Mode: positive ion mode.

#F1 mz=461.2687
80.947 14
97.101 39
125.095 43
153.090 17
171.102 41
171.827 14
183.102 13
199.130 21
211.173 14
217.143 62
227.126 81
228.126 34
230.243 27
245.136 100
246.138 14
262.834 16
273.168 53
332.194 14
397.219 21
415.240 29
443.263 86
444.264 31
Best ion formula, uncertain: C23H41O9+. Some main peaks are unassigned, so the spectrum may be mixed. RT 5.3 min.

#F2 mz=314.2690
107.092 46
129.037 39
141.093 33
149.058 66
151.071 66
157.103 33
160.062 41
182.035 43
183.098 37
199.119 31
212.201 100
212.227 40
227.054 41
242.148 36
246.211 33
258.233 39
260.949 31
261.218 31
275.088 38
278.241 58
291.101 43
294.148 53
Best ion formula, uncertain: C18H36NO3+. Some main peaks are unassigned, so the spectrum may be mixed. RT 4.9 min.

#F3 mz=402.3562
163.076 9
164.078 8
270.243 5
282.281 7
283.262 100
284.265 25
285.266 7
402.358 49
Best ion formula, uncertain: C23H48NO4+. RT 6.3 min.
Assigned peaks: m/z 270.243 C16H32NO2+ (loss of C7H16O2); m/z 283.262 C18H35O2+ (loss of C5H13NO2); m/z 402.358 C23H48NO4+ (precursor)

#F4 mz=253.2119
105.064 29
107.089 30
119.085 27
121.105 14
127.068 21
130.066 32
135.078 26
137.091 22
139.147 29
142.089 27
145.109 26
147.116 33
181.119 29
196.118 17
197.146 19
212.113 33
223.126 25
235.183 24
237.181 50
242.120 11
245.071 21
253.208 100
Unassigned. RT 5.6 min.

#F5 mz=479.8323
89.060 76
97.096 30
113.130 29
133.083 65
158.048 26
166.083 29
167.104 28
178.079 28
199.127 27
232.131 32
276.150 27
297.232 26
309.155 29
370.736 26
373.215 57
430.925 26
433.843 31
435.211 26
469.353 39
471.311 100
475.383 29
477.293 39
Fragments with one fitting formula: 89.060 C4H9O2+. RT 7.3 min.

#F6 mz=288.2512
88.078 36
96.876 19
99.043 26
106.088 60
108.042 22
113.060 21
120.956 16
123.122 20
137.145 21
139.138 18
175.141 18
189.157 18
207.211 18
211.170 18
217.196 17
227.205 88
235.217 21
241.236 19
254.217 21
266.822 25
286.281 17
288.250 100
Unknown. RT 5.2 min.

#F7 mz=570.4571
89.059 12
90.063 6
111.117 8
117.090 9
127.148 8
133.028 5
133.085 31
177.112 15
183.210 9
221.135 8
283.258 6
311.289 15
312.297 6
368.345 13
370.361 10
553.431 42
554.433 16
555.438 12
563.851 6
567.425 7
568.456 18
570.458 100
Mass differences fit NH3 to 553.431. Fragments with one fitting formula: 127.148 C9H19+, 111.117 C8H15+, 89.059 C4H9O2+. RT 7.1 min.

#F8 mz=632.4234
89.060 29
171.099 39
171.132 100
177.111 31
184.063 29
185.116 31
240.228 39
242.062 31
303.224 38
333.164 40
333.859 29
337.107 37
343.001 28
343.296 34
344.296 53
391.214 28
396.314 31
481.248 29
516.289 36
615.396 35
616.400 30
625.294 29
Mass differences fit NH3 to 615.396. Fragments with one fitting formula: 89.060 C4H9O2+. RT 4.9 min.

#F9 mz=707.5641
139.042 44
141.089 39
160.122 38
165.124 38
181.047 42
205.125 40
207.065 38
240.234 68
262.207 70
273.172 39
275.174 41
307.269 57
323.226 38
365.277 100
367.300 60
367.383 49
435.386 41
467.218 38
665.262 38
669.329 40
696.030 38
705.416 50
Best ion formula, uncertain: C38H76N4NaO6+. A better scan would help confirm this. RT 4.9 min.
Assigned peaks: m/z 141.089 C6H14NaO2+; m/z 181.047 C7H10NaO4+; m/z 273.172 C17H23NO2+•; m/z 323.226 C13H31N4O5+; m/z 367.300 C26H39O+

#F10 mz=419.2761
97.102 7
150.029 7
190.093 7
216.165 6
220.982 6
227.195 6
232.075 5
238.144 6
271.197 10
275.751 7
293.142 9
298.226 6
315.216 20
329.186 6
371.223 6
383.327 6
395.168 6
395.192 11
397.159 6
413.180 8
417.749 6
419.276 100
Fragments with one fitting formula: 97.102 C7H13+. RT 6.6 min.

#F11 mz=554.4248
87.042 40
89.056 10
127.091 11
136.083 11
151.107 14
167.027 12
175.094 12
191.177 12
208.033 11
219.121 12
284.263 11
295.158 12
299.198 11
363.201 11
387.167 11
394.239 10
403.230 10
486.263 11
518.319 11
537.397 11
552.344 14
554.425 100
Mass differences fit NH3 to 537.397. Fragments with one fitting formula: 151.107 C5H15N2O3+. RT 7.4 min.

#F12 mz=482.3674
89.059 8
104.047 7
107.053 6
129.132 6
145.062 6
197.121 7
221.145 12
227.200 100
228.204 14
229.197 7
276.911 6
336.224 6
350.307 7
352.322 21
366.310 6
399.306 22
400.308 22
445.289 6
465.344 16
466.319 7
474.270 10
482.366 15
Formula candidates: C28H52NO3S+ 0.10. Fragments with one fitting formula: 89.059 C4H9O2+. RT 6.5 min.

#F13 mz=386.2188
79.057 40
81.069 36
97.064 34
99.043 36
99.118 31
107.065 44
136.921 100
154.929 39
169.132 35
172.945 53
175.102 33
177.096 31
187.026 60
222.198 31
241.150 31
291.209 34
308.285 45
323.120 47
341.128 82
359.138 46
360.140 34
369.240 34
No confident match or formula. RT 5.1 min.

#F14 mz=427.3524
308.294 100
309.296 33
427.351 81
[M+H]+ of C24H46N2O4; a weak lead is CCCCCCCCC=CCCCCCCCC(=O)NCCN(CCO)CC(=O)O or something close to it. Likely class: Carboxylic acids and derivatives. RT 6.1 min.
Assigned peaks: m/z 308.294 C20H38NO+ (loss of C4H9NO3); m/z 427.351 C24H47N2O4+ (precursor)
Chance of each structure for C24H46N2O4 [M+H]+: 0.64 CCCCCCCCC=CCCCCCCCC(=O)NCCN(CCO)CC(=O)O; 0.03 CCCCCCCCC=CCCCCCCCC(=O)NCC[N+]([O-])(CC)CC(=O)O (in silico); 0.33 not listed

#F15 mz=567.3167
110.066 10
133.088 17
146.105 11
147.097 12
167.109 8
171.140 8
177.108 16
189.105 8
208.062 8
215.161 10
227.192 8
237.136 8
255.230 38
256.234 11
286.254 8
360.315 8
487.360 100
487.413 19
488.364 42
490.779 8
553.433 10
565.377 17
Mass differences fit SO3 to 487.360. RT 6.7 min.

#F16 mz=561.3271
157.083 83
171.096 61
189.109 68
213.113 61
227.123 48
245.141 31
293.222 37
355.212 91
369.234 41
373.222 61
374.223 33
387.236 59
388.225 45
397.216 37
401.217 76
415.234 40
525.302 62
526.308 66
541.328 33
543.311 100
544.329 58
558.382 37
Unknown. RT 5.1 min.

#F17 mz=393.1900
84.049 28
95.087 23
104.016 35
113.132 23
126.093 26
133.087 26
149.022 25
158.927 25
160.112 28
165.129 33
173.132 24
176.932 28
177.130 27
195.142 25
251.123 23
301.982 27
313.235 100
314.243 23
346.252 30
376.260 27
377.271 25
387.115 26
Mass differences fit SO3 to 313.235. Fragments with one fitting formula: 173.132 C13H17+, 160.112 C11H14N+, 113.132 C8H17+. RT 5.1 min.

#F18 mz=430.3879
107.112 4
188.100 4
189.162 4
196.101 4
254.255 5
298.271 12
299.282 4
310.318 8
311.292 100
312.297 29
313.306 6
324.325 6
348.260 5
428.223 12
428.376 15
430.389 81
Best ion formula, uncertain: C25H52NO4+. RT 6.8 min.
Assigned peaks: m/z 189.162 C14H21+; m/z 311.292 C20H39O2+ (loss of C5H13NO2); m/z 324.325 C21H42NO+ (loss of C4H10O3); m/z 430.389 C25H52NO4+ (precursor)

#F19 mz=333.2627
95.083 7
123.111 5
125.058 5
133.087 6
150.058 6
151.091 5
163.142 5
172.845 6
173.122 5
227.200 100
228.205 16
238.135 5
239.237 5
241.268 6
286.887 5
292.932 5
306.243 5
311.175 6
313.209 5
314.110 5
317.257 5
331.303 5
Ion C18H37O5+, likely [M+H]+ of C18H36O5; structure open. RT 6.5 min.
Assigned peaks: m/z 227.200 C14H27O2+ (loss of C4H10O3); m/z 239.237 C16H31O+ (loss of C2H6O4)
Chance of each structure for C18H36O5 [M+H]+: 0.38 2-[2-(2-hydroxyethoxy)ethoxy]ethyl dodecanoate, CCCCCCCCCCCC(=O)OCCOCCOCCO; 0.05 2-[2-(2-hydroxyethoxy)ethoxy]ethyl 2-butyloctanoate, CCCCCCC(CCCC)C(=O)OCCOCCOCCO; 0.05 2-[2-[2-[2-[(E)-dec-1-enoxy]ethoxy]ethoxy]ethoxy]ethanol, CCCCCCCCC=COCCOCCOCCOCCO; 0.04 ethyl 2-[2-(2-hydroxyethoxy)ethoxy]dodecanoate, CCCCCCCCCCC(OCCOCCO)C(=O)OCC; 0.03 2-[2-(2-hydroxyethoxy)ethoxy]ethyl 2,4-diethyloctanoate, CCCCC(CC)CC(CC)C(=O)OCCOCCOCCO; 0.45 not listed

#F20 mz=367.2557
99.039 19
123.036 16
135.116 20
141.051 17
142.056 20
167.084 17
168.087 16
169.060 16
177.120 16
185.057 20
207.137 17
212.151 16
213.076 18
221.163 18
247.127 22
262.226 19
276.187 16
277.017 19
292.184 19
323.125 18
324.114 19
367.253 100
Best ion formula, uncertain: C18H36N2NaO4+. Another ion of the same compound would help confirm this. Some main peaks are unassigned, so the spectrum may be mixed. RT 4.8 min.

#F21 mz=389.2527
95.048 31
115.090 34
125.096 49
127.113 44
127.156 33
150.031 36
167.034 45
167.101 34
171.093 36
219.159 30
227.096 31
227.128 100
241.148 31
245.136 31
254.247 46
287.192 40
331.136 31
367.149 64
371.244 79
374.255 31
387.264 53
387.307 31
Best ion formula, uncertain: C20H37O7+. Some main peaks are unassigned, so the spectrum may be mixed. RT 5.7 min.

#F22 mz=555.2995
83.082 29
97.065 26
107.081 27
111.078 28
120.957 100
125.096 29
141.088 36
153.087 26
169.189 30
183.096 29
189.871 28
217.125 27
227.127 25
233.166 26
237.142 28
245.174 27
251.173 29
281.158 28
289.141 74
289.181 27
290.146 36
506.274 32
Fragments with one fitting formula: 125.096 C8H13O+, 97.065 C6H9O+. RT 5.2 min.

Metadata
Source: Homo sapiens
MS platform: maXis
Material: skin swab, middle finger
Method: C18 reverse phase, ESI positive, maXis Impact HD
Clinical group: healthy
Extract: ethanol-water (1:1)
Data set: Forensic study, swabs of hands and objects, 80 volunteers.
Keywords: Forensic, Objects, Human habitat, Hands, Skin, Swab
Accession: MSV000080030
